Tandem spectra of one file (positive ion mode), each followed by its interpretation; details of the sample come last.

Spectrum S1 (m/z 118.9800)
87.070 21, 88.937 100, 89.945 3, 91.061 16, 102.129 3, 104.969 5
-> Reads as inorganic or metal-containing ion. A better scan would help confirm this. (p = 0.78). It comes off at 13.1 min.

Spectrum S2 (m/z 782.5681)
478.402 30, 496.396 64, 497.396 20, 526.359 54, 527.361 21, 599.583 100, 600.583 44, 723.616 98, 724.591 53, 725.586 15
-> A weak lead: PC 36:4, C44H80NO8P, [M+H]+. A better scan would help confirm this. (p = 0.67). It comes off at 13.1 min.
Assigned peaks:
478.402 C26H57NO4P+

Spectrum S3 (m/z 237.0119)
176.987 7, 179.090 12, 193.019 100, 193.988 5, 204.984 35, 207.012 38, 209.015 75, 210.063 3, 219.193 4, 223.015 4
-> Reads as inorganic or metal-containing ion. A better scan would help confirm this. (p = 0.78). It comes off at 13.2 min.

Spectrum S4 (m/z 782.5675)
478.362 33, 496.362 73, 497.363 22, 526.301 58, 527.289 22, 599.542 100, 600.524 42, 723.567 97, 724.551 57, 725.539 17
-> A weak lead: PC 36:4, C44H80NO8P, [M+H]+. A better scan would help confirm this. (p = 0.65). It comes off at 13.2 min.
Assigned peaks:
478.362 C25H53NO5P+
599.542 C40H71O3+
723.567 C43H80O6P+ (loss of CHNO2)

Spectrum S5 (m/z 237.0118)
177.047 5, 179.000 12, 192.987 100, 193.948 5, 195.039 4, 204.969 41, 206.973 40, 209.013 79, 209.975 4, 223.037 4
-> Reads as inorganic or metal-containing ion. A better scan would help confirm this. (p = 0.78). It comes off at 13.2 min.

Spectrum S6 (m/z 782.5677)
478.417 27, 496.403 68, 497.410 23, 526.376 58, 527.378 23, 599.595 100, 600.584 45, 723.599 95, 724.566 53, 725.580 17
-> Tentative composition C44H81NO8P+. It comes off at 13.2 min.

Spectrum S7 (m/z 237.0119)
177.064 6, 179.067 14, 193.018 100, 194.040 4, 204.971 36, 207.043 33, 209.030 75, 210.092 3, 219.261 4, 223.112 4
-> Reads as inorganic or metal-containing ion. A better scan would help confirm this. (p = 0.78). It comes off at 13.2 min.

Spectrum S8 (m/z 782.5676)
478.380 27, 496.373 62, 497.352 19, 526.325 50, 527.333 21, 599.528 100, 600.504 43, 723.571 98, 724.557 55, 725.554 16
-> A weak lead: PC 36:4, C44H80NO8P, [M+H]+. A better scan would help confirm this. (p = 0.65). It comes off at 13.2 min.
Assigned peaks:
496.373 C25H55NO6P+
526.325 C28H49NO6P+
725.554 C42H78O7P+ (loss of C2H3NO)

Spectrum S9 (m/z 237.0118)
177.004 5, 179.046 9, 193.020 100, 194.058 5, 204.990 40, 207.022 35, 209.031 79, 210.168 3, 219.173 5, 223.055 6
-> Reads as inorganic or metal-containing ion. A better scan would help confirm this. (p = 0.78). It comes off at 13.2 min.

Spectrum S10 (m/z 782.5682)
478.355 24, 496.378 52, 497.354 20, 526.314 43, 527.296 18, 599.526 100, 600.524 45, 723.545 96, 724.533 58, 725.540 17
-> Tentative composition C44H81NO8P+. A better scan would help confirm this. It comes off at 13.2 min.

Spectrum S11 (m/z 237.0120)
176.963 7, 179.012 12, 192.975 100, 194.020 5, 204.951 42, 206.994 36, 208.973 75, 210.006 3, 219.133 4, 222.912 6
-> Reads as inorganic or metal-containing ion. (p = 0.80). It comes off at 13.2 min.

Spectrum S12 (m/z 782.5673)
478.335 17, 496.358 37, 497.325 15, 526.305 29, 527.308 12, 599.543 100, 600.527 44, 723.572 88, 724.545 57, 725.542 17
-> A weak lead: PC 36:4, C44H80NO8P, [M+H]+. A better scan would help confirm this. (p = 0.65). It comes off at 13.2 min.
Assigned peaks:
497.325 C24H50O8P+
599.543 C40H71O3+
725.542 C42H78O7P+ (loss of C2H3NO)

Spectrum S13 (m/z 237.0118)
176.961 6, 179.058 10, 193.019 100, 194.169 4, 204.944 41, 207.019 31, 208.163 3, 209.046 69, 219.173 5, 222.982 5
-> Reads as inorganic or metal-containing ion. A better scan would help confirm this. (p = 0.78). It comes off at 13.3 min.

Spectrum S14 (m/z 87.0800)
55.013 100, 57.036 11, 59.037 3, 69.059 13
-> Tentative composition C5H11O+. Much of the strong signal is not assigned to this ion. It comes off at 13.3 min.

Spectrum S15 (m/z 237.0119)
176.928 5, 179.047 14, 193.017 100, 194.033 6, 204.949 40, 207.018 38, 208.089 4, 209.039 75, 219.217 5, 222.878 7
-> Reads as inorganic or metal-containing ion. A better scan would help confirm this. (p = 0.78). It comes off at 13.3 min.

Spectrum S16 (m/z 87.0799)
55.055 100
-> Ion C5H11O+, likely [M+H]+ of C5H10O; structure open. (p = 0.76). It comes off at 13.3 min.
Assigned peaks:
55.055 C4H7+ (loss of CH4O)
Chance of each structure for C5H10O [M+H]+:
2-methylbutanal, CCC(C)C=O, p=0.32
Methyl isopropyl ketone, CC(=O)C(C)C, p=0.04
2-Pentanone, CCCC(C)=O, p=0.03
not listed, p=0.61

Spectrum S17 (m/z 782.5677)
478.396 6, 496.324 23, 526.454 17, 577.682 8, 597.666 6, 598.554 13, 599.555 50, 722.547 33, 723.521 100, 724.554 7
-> Tentative composition C44H81NO8P+. (p = 0.69). It comes off at 13.3 min.
Assigned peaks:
598.554 C40H72NO2+
599.555 C37H76O3P+
722.547 C42H77NO6P+ (loss of C2H4O2)

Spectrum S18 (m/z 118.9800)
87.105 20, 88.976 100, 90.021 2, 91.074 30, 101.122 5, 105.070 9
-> Reads as inorganic or metal-containing ion. A better scan would help confirm this. (p = 0.78). It comes off at 13.3 min.

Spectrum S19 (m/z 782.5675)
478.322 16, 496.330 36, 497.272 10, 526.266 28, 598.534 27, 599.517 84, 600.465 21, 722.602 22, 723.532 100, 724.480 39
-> A weak lead: PC 36:4, C44H80NO8P, [M+H]+. A better scan would help confirm this. (p = 0.59). It comes off at 13.3 min.
Assigned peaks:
723.532 C42H76O7P+ (loss of C2H5NO)

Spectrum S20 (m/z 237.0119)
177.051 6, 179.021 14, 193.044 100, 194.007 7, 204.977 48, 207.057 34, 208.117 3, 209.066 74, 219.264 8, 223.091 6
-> Reads as inorganic or metal-containing ion. A better scan would help confirm this. (p = 0.78). It comes off at 13.3 min.

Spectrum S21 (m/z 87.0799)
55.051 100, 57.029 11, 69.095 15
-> Ion formula C5H11O+; adduct and structure open. A better scan would help confirm this. Much of the strong signal is not assigned to this ion. It comes off at 13.3 min.

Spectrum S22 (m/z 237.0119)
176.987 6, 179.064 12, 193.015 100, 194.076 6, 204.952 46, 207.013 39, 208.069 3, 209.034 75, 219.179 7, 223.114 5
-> Reads as inorganic or metal-containing ion. A better scan would help confirm this. (p = 0.78). It comes off at 13.3 min.

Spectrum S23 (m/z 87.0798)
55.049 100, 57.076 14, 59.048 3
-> Ion formula C5H11O+; adduct and structure open. A better scan would help confirm this. Much of the strong signal is not assigned to this ion. It comes off at 13.3 min.

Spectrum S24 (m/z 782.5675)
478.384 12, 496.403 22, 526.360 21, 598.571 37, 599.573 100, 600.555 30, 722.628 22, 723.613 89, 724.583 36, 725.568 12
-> A weak lead: PC 36:4, C44H80NO8P, [M+H]+. (p = 0.55). It comes off at 13.4 min.
Assigned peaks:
496.403 C29H54NO5+

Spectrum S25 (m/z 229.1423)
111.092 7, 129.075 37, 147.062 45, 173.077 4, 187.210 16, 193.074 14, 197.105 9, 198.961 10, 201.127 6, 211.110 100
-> Tentative composition C12H21O4+. A better scan would help confirm this. Much of the strong signal is not assigned to this ion. It comes off at 13.4 min.

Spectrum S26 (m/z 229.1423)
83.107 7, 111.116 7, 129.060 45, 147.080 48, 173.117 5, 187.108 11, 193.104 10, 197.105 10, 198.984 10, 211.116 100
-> Tentative composition C12H21O4+. A better scan would help confirm this. Much of the strong signal is not assigned to this ion. It comes off at 13.4 min.

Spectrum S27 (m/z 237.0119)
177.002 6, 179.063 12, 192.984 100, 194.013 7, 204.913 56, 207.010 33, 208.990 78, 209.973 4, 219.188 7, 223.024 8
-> Reads as inorganic or metal-containing ion. A better scan would help confirm this. (p = 0.78). It comes off at 13.4 min.

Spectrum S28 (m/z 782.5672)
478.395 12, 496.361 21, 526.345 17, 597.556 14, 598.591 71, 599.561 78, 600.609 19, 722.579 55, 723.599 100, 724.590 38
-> Tentative composition C44H81NO8P+. (p = 0.63). It comes off at 13.4 min.
Assigned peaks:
598.591 C41H76NO+
599.561 C37H75O5+
600.609 C41H78NO+

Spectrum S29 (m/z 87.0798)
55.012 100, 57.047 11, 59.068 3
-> Tentative composition C5H11O+. A better scan would help confirm this. Much of the strong signal is not assigned to this ion. It comes off at 13.4 min.

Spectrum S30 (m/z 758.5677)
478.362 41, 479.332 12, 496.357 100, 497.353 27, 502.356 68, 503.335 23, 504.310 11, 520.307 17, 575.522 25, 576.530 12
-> A weak lead: PC 34:2, C42H80NO8P, [M+H]+. A better scan would help confirm this. (p = 0.56). It comes off at 13.4 min.
Assigned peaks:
478.362 C25H53NO5P+
496.357 C28H51NO4P+
504.310 C25H47NO7P+
520.307 C25H47NO8P+

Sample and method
Mass spectrometer: LTQ Orbitrap Velos (Thermo Scientific)
Preparation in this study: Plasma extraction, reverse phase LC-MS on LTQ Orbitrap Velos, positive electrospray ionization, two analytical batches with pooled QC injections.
This injection: run type: pooled QC
Project: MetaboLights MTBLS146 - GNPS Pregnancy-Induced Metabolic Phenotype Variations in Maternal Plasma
